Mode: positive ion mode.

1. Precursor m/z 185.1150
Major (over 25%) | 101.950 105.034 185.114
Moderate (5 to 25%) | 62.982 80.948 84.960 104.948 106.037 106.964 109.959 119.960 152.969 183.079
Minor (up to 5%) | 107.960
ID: No confident match or formula. Retention time: 2.9 min.

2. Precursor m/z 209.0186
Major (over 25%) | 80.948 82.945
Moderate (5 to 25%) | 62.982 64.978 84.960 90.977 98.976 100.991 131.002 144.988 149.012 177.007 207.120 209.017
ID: Not annotated. Retention time: 2.9 min.

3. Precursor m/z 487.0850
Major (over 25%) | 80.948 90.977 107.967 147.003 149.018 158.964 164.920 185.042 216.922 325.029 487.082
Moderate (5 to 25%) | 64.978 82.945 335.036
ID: Likely inorganic or metal-containing ion. (p = 0.80). Retention time: 3.0 min.

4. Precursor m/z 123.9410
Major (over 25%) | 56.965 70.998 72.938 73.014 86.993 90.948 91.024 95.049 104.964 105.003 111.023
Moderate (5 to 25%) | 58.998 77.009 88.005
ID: Unassigned. Retention time: 3.2 min.

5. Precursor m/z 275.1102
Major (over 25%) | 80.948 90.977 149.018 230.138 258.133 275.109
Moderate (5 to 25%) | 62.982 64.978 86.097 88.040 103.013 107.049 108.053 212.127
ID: Low-mass fragments fit 107.049 C7H7O+, 88.040 C3H6NO2+, 86.097 C5H12N+. Possible markers: 86.097 (leucine or isoleucine immonium). Retention time: 2.8 min.

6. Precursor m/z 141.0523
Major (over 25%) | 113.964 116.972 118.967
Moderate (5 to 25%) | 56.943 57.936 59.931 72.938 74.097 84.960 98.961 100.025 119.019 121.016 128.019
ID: No confident match or formula. Retention time: 3.1 min.

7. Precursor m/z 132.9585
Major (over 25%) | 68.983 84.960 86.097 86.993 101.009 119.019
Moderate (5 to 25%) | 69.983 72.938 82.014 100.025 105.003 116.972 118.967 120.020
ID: Precursor loses C2H4O2 to 72.938. Retention time: 2.8 min.

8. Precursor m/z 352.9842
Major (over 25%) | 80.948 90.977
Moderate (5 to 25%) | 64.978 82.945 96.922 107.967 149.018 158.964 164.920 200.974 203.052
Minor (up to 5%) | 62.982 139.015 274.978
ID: Likely inorganic or metal-containing ion. (p = 0.80). Retention time: 3.0 min.

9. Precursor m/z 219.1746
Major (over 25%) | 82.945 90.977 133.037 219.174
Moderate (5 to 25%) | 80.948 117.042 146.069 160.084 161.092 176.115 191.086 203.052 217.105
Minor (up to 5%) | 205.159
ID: Ion formula probably C15H23O+. The call may need more than this one scan. Much of the strong signal is not assigned to this ion. Retention time: 3.1 min.

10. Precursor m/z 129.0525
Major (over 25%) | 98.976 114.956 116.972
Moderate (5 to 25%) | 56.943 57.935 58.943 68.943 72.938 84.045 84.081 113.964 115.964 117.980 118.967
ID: Low-mass fragments fit 84.045 C4H6NO+. Retention time: 2.8 min.

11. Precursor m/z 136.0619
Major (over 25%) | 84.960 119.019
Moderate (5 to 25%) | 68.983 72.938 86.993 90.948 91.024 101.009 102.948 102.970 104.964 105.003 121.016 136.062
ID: Composition C5H6N5+; not identified further. Possibly formed in the source. Much of the strong signal is not assigned to this ion. Retention time: 3.2 min.

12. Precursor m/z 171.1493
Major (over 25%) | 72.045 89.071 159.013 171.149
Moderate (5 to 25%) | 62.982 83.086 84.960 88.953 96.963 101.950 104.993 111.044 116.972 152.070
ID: Likely formula C9H18N2O ([M+H]+, ion C9H19N2O+). Retention time: 3.1 min.

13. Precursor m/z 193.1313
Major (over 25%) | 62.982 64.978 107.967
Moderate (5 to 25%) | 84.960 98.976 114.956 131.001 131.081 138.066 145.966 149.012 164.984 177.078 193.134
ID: Ion formula probably C9H18N2NaO+. This ion alone may not settle the call. Retention time: 3.1 min.

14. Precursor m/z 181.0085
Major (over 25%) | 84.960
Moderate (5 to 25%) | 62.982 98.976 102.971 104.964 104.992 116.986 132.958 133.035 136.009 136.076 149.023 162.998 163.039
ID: Precursor loses H2O to 162.998. Retention time: 2.8 min.

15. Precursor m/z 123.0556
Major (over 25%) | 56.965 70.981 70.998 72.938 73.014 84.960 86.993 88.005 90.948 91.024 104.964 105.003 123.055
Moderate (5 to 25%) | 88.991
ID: Ion formula probably C6H7N2O+. The call may need more than this one scan. Much of the strong signal is not assigned to this ion. Retention time: 2.9 min.

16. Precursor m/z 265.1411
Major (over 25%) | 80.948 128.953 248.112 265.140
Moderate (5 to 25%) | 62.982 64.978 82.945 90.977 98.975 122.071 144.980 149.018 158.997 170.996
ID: Low-mass fragments fit 122.071 C6H8N3+. Retention time: 3.0 min.

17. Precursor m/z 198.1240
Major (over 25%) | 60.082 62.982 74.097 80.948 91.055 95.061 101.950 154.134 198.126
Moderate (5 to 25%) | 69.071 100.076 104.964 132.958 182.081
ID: Ion formula probably C9H16N3O2+. The call may need more than this one scan. (p = 0.82). Retention time: 2.8 min.
Ranked candidates for C9H15N3O2 [M+H]+: Hercynine, C[N+](C)(C)C(Cc1cnc[nH]1)C(=O)[O-], p=0.53; other, p=0.47
Peak formulas, by exact mass: 198.126: precursor; 154.134: C8H16N3+ loss of CO2; 100.076: C5H10NO+ loss of C4H6N2O; 95.061: C5H7N2+ loss of C4H9NO2; 91.055: C7H7+ loss of C2H9N3O2; 74.097: C4H12N+ loss of C5H4N2O2; 69.071: C5H9+ loss of C4H7N3O2; 60.082: C3H10N+ loss of C6H6N2O2

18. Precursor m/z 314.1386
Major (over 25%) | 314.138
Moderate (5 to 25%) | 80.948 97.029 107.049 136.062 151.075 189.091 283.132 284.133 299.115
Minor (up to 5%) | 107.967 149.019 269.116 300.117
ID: Likely formula C18H19NO4 ([M+H]+, ion C18H20NO4+). Retention time: 2.9 min.

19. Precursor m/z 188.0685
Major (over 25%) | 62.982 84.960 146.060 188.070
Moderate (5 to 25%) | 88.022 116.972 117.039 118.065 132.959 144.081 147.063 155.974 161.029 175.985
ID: Ion formula probably C9H11NNaO2+. This ion alone may not settle the call. Retention time: 3.0 min.

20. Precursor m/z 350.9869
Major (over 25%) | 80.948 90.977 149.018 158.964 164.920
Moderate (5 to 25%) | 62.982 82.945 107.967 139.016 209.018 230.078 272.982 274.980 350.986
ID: Likely inorganic or metal-containing ion. (p = 0.80). Retention time: 3.2 min.

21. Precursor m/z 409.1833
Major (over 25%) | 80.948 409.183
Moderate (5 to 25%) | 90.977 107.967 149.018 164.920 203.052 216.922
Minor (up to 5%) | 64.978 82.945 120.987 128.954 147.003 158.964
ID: Likely formula C19H30O8 ([M+Na]+, ion C19H30NaO8+). Retention time: 3.0 min.

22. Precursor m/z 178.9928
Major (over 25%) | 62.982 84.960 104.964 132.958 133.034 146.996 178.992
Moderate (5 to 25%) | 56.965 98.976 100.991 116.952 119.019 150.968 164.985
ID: Not annotated. Retention time: 2.9 min.

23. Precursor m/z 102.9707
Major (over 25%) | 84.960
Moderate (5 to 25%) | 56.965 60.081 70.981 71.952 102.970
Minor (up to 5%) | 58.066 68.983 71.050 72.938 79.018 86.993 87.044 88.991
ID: Likely inorganic or metal-containing ion. (p = 0.80). Retention time: 2.9 min.

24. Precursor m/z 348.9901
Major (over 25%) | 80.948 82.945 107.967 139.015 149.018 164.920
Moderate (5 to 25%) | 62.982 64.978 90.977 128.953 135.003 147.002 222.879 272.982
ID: Likely inorganic or metal-containing ion. (p = 0.80). Retention time: 3.0 min.

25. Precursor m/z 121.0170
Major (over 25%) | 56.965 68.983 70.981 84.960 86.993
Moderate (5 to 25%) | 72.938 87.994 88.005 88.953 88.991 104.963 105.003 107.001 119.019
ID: Likely inorganic or metal-containing ion. (p = 0.80). Retention time: 2.8 min.

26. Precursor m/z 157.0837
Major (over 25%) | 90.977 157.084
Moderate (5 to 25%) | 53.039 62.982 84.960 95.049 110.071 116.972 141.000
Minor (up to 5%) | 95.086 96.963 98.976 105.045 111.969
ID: Low-mass fragments fit 110.071 C5H8N3+. Retention time: 3.2 min.

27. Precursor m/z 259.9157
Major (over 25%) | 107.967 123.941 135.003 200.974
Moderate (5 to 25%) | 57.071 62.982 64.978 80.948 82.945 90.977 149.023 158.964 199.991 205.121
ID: Likely inorganic or metal-containing ion. (p = 0.80). Retention time: 2.9 min.

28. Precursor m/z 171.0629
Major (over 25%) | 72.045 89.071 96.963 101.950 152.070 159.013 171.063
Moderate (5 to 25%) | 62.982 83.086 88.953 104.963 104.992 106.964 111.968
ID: Ion formula probably C6H12NaO4+. The call may need more than this one scan. Much of the strong signal is not assigned to this ion. Retention time: 3.1 min.

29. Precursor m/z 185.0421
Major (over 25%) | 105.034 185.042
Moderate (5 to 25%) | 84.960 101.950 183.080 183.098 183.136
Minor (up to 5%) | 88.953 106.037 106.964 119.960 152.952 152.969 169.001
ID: Ion formula probably C6H10NaO5+. The call may need more than this one scan. Retention time: 3.1 min.

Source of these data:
Sample origin: Nelumbo nucifera
Acquired on: Q Exactive
Study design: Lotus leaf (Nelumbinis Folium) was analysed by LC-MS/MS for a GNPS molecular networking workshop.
Run details: method: Q Exactive; material: leaf
Dataset: Workshop molecular network
